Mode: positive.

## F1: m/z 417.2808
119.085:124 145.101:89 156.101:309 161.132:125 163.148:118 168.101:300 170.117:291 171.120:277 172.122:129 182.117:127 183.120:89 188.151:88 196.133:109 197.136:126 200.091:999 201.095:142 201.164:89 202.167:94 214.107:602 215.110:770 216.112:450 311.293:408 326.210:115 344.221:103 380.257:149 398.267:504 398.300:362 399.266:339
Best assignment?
Ion C25H38NO4+, likely [M+H]+ of C25H37NO4; structure open. What was isolated is the M+1 isotope of that ion. (p = 0.79). tR 549 s.

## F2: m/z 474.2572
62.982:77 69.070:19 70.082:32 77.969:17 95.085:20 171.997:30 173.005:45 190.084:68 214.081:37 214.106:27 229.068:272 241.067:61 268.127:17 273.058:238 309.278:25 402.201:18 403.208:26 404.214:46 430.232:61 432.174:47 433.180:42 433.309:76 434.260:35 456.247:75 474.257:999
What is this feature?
Best ion formula, uncertain: C21H42NNaO7P+. The call may need more than this one scan. tR 550 s.

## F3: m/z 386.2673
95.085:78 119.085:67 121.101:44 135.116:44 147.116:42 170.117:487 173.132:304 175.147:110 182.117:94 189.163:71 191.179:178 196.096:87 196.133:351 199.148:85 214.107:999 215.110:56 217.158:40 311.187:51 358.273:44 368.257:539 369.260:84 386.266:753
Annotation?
Ion C24H36NO3+, likely [M+H]+ of C24H35NO3; structure open. (p = 0.92). tR 550 s.
Peak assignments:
  m/z 95.085 C7H11+
  m/z 119.085 C9H11+
  m/z 121.101 C9H13+
  m/z 135.116 C10H15+
  m/z 147.116 C11H15+
  m/z 170.117 C9H16NO2+
  m/z 173.132 C13H17+
  m/z 175.147 C13H19+
  m/z 182.117 C10H16NO2+
  m/z 189.163 C14H21+ (C10H15NO3 lost)
  m/z 191.179 C14H23+ (C10H13NO3 lost)
  m/z 196.096 C10H14NO3+ (C14H22 lost)
  m/z 196.133 C11H18NO2+ (C13H18O lost)
  m/z 199.148 C15H19+ (C9H17NO3 lost)
  m/z 217.158 C15H21O+ (C9H15NO2 lost)
  m/z 358.273 C23H36NO2+ (CO lost)
  m/z 368.257 C24H34NO2+ (H2O lost)
  m/z 386.266 C24H36NO3+ precursor

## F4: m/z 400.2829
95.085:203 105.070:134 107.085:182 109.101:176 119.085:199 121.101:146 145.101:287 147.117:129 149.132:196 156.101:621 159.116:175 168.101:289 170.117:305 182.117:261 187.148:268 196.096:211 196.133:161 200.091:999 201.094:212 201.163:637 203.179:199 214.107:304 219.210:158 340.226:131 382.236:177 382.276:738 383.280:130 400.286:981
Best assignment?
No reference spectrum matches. Formula: undetermined. Fragments with one fitting formula: 170.117 C9H16NO2+, 159.116 C12H15+, 156.101 C8H14NO2+, 149.132 C11H17+, 147.117 C11H15+, 145.101 C11H13+, 121.101 C9H13+, 119.085 C9H11+, 109.101 C8H13+, 107.085 C8H11+, 105.070 C8H9+, 95.085 C7H11+. tR 550 s.

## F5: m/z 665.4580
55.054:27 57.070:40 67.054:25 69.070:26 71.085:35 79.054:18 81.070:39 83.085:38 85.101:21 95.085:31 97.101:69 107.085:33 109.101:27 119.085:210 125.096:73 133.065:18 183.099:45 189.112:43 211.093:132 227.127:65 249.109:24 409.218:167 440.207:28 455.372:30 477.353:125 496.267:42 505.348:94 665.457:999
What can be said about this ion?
Best ion formula, uncertain: C36H66NaO9+. tR 550 s.
Peak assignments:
  m/z 55.054 C4H7+
  m/z 57.070 C4H9+
  m/z 67.054 C5H7+
  m/z 69.070 C5H9+
  m/z 71.085 C5H11+
  m/z 79.054 C6H7+
  m/z 81.070 C6H9+
  m/z 83.085 C6H11+
  m/z 85.101 C6H13+
  m/z 95.085 C7H11+
  m/z 97.101 C7H13+
  m/z 107.085 C8H11+
  m/z 109.101 C8H13+
  m/z 119.085 C9H11+
  m/z 125.096 C8H13O+
  m/z 133.065 C9H9O+
  m/z 183.099 C8H16NaO3+
  m/z 189.112 C9H17O4+
  m/z 211.093 C9H16NaO4+
  m/z 227.127 C12H19O4+
  m/z 249.109 C12H18NaO4+
  m/z 409.218 C20H34NaO7+
  m/z 455.372 C27H51O5+
  m/z 477.353 C27H50NaO5+ (C9H16O4 lost)
  m/z 505.348 C28H50NaO6+ (C8H16O3 lost)
  m/z 665.457 C36H66NaO9+ precursor

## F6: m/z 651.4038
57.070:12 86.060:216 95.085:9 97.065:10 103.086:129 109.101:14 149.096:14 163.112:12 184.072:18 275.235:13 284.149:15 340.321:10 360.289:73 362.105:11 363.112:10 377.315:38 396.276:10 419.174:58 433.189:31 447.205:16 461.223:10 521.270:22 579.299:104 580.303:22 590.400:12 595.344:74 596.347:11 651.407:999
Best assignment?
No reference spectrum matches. Formula: undetermined. Fragments with one fitting formula: 163.112 C11H15O+, 149.096 C10H13O+, 109.101 C8H13+, 103.086 C4H11N2O+, 86.060 C4H8NO+, 57.070 C4H9+. tR 551 s.

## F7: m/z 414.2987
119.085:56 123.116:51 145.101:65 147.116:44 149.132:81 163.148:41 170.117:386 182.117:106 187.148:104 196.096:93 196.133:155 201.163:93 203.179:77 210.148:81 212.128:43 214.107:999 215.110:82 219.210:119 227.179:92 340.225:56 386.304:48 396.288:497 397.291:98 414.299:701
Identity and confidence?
Ion C26H40NO3+, likely [M+H]+ of C26H39NO3; structure open. (p = 0.99). tR 552 s.
Structure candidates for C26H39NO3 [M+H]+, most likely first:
  CC=C(C)C1C=CC2CC(C)CC(C)C2C1C(O)=C1C(=O)C(C(C)CC)N(C)C1=O: 0.28
  Trichobotrysin E, CC=C(C)C1C(C)=CC2CCCC(C)C2C1C(O)=C1C(=O)C(C(C)CC)N(C)C1=O: 0.17
  something else: 0.55
Peak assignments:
  m/z 119.085 C9H11+
  m/z 123.116 C9H15+
  m/z 145.101 C11H13+
  m/z 147.116 C11H15+
  m/z 149.132 C11H17+
  m/z 163.148 C12H19+
  m/z 170.117 C9H16NO2+
  m/z 182.117 C10H16NO2+
  m/z 187.148 C14H19+
  m/z 196.096 C10H14NO3+
  m/z 196.133 C11H18NO2+
  m/z 201.163 C15H21+
  m/z 203.179 C15H23+
  m/z 210.148 C12H20NO2+
  m/z 212.128 C11H18NO3+
  m/z 219.210 C16H27+ (C10H13NO3 lost)
  m/z 227.179 C17H23+ (C9H17NO3 lost)
  m/z 340.225 C22H30NO2+ (C4H10O lost)
  m/z 386.304 C25H40NO2+ (CO lost)
  m/z 396.288 C26H38NO2+ (H2O lost)
  m/z 414.299 C26H40NO3+ precursor

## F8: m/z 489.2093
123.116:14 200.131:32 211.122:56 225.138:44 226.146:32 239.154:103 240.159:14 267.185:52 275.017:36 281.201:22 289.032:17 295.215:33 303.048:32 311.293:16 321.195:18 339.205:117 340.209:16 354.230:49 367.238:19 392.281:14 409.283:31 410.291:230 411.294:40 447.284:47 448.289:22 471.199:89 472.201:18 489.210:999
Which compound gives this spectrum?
Best ion formula, uncertain: C26H38BrN2O2+. (p = 0.56). tR 552 s.
Peak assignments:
  m/z 123.116 C9H15+
  m/z 200.131 C13H16N2+•
  m/z 211.122 C14H15N2+
  m/z 225.138 C15H17N2+
  m/z 226.146 C15H18N2+•
  m/z 239.154 C16H19N2+
  m/z 267.185 C18H23N2+
  m/z 275.017 C13H12BrN2+
  m/z 281.201 C19H25N2+
  m/z 289.032 C14H14BrN2+
  m/z 295.215 C20H27N2+ (C6H11BrO2 lost)
  m/z 303.048 C15H16BrN2+ (C11H22O2 lost)
  m/z 339.205 C21H27N2O2+ (C5H11Br lost)
  m/z 354.230 C22H30N2O2+•
  m/z 367.238 C23H31N2O2+ (C3H7Br lost)
  m/z 409.283 C26H37N2O2+ (HBr lost)
  m/z 410.291 C26H38N2O2+•
  m/z 471.199 C26H36BrN2O+ (H2O lost)
  m/z 489.210 C26H38BrN2O2+ precursor

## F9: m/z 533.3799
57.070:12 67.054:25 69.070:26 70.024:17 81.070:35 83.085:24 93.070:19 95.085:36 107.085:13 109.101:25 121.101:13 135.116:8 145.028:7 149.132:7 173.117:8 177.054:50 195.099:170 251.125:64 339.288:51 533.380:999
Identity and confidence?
Best ion formula, uncertain: C30H54NaO6+. tR 553 s.
Peak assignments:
  m/z 57.070 C4H9+
  m/z 67.054 C5H7+
  m/z 69.070 C5H9+
  m/z 81.070 C6H9+
  m/z 83.085 C6H11+
  m/z 93.070 C7H9+
  m/z 95.085 C7H11+
  m/z 107.085 C8H11+
  m/z 109.101 C8H13+
  m/z 121.101 C9H13+
  m/z 135.116 C10H15+
  m/z 145.028 C9H5O2+
  m/z 149.132 C11H17+
  m/z 173.117 C9H17O3+
  m/z 177.054 C10H9O3+
  m/z 195.099 C9H16NaO3+
  m/z 251.125 C12H20NaO4+
  m/z 339.288 C21H39O3+ (C9H15NaO3 lost)
  m/z 533.380 C30H54NaO6+ precursor

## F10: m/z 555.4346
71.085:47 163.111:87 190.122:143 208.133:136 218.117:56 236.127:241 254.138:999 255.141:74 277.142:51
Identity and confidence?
Best ion formula, uncertain: C31H59N2O6+. (p = 0.57). tR 553 s.
Peak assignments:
  m/z 71.085 C5H11+
  m/z 163.111 C11H15O+
  m/z 190.122 C12H16NO+
  m/z 208.133 C12H18NO2+
  m/z 218.117 C13H16NO2+
  m/z 236.127 C13H18NO3+
  m/z 254.138 C13H20NO4+
  m/z 277.142 C16H21O4+

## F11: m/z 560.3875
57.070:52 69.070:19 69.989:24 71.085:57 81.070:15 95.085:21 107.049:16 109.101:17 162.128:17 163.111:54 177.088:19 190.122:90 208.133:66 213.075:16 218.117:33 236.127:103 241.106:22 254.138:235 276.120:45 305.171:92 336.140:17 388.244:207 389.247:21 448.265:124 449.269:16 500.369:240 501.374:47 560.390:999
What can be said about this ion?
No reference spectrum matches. Formula: undetermined. Fragments with one fitting formula: 163.111 C11H15O+, 162.128 C11H16N+, 109.101 C8H13+, 107.049 C7H7O+, 95.085 C7H11+, 81.070 C6H9+, 71.085 C5H11+, 69.070 C5H9+, 57.070 C4H9+. tR 553 s.

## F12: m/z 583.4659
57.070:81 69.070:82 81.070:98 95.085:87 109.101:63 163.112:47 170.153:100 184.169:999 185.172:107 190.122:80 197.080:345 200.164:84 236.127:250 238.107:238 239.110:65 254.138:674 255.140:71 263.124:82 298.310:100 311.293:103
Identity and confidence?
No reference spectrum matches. Formula candidates: C33H63N2O6+, score 0.68. The first would be C33H59NO6 as [M+NH4]+. If C33H63N2O6+: main product ions: 311.293 C20H39O2+, 298.310 C19H40NO+, 254.138 C13H20NO4+, 238.107 C12H16NO4+, 236.127 C13H18NO3+, 200.164 C11H22NO2+, 197.080 C10H13O4+, 190.122 C12H16NO+, 184.169 C11H22NO+, 170.153 C10H20NO+, 163.112 C11H15O+, 109.101 C8H13+, 95.085 C7H11+, 81.070 C6H9+, 69.070 C5H9+, 57.070 C4H9+. tR 554 s.

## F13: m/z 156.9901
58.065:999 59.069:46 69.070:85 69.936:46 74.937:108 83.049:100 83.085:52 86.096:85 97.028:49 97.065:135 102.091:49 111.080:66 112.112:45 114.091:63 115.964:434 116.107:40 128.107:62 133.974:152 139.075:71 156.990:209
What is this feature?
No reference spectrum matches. Formula: undetermined. tR 555 s.

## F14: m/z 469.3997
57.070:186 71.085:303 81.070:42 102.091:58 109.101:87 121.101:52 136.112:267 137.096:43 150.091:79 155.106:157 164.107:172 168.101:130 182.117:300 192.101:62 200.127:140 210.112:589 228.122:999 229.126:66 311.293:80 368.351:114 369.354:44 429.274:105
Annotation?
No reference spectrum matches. Formula candidates: C27H53N2O4+, score 0.42. Fragments with one fitting formula: 164.107 C10H14NO+, 155.106 C9H15O2+, 150.091 C9H12NO+, 136.112 C9H14N+, 121.101 C9H13+, 109.101 C8H13+, 102.091 C5H12NO+, 71.085 C5H11+, 57.070 C4H9+. tR 556 s.

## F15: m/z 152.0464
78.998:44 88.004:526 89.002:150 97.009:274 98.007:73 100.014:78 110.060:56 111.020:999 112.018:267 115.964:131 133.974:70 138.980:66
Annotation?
Best ion formula, uncertain: C6H11KNO+. Another ion of the same compound would help confirm this. Much of the strong signal is not assigned to this ion. tR 556 s.

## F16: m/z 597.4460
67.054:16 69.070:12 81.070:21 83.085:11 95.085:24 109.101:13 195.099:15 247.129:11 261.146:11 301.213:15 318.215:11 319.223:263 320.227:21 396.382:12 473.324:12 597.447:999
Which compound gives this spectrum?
Best ion formula, uncertain: C36H62NaO5+. (p = 0.66). tR 556 s.
Structure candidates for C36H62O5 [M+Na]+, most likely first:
  CCC=CCC=CCC(O)CCCCCCCCC(=O)OC(CC=CCC=CCC)CCCCCCCCC(=O)O: 0.09
  CCCCCC1OC1CC=CCCCCCCCC(=O)OC(=O)CCCCCCCC=CCC1OC1CCCCC (in silico): 0.07
  CCC=CCCC(O)CC=CCCCCCCCC(=O)OC(CC=CCCCCCCCC(=O)O)CCC=CCC: 0.03
  something else: 0.81
Peak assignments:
  m/z 67.054 C5H7+
  m/z 69.070 C5H9+
  m/z 81.070 C6H9+
  m/z 83.085 C6H11+
  m/z 95.085 C7H11+
  m/z 109.101 C8H13+
  m/z 195.099 C9H16NaO3+
  m/z 247.129 C13H20NaO3+
  m/z 261.146 C14H22NaO3+
  m/z 301.213 C18H30NaO2+
  m/z 319.223 C18H32NaO3+
  m/z 597.447 C36H62NaO5+ precursor

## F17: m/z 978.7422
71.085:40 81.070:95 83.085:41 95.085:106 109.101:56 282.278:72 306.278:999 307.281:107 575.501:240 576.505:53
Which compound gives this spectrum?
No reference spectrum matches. Formula: undetermined. Fragments with one fitting formula: 109.101 C8H13+, 95.085 C7H11+, 81.070 C6H9+. tR 557 s.

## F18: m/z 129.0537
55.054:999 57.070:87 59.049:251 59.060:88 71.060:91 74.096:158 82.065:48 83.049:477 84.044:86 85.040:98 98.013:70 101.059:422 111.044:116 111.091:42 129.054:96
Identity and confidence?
Ion C6H9O3+, likely [M+H]+ of C6H8O3; structure open. Likely class: Lactones. (p = 0.79). tR 558 s.
Structure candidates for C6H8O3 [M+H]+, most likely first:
  Oxepane-2,7-dione, O=C1CCCCC(=O)O1: 0.14
  something else: 0.86
Peak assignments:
  m/z 55.054 C4H7+ (C2H2O3 lost)
  m/z 57.070 C4H9+ (C2O3 lost)
  m/z 59.049 C3H7O+ (C3H2O2 lost)
  m/z 83.049 C5H7O+ (CH2O2 lost)
  m/z 101.059 C5H9O2+ (CO lost)
  m/z 111.044 C6H7O2+ (H2O lost)
  m/z 129.054 C6H9O3+ precursor

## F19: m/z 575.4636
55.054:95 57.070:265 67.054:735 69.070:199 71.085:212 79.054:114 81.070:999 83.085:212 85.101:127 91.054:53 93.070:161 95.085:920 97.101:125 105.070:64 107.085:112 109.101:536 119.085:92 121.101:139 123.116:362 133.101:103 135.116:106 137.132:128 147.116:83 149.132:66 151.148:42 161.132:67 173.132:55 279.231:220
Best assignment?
Best ion formula, uncertain: C36H63O5+. tR 558 s.
Peak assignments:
  m/z 55.054 C4H7+
  m/z 57.070 C4H9+
  m/z 67.054 C5H7+
  m/z 69.070 C5H9+
  m/z 71.085 C5H11+
  m/z 79.054 C6H7+
  m/z 81.070 C6H9+
  m/z 83.085 C6H11+
  m/z 85.101 C6H13+
  m/z 91.054 C7H7+
  m/z 93.070 C7H9+
  m/z 95.085 C7H11+
  m/z 97.101 C7H13+
  m/z 105.070 C8H9+
  m/z 107.085 C8H11+
  m/z 109.101 C8H13+
  m/z 119.085 C9H11+
  m/z 121.101 C9H13+
  m/z 123.116 C9H15+
  m/z 133.101 C10H13+
  m/z 135.116 C10H15+
  m/z 137.132 C10H17+
  m/z 147.116 C11H15+
  m/z 149.132 C11H17+
  m/z 151.148 C11H19+
  m/z 161.132 C12H17+
  m/z 173.132 C13H17+
  m/z 279.231 C18H31O2+

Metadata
Sample origin: Alternaria
Mass spectrometer: Q Exactive
Sample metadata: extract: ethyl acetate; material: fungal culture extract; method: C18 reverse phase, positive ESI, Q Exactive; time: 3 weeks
Study: Chemical and Genetic Fungal Diversity
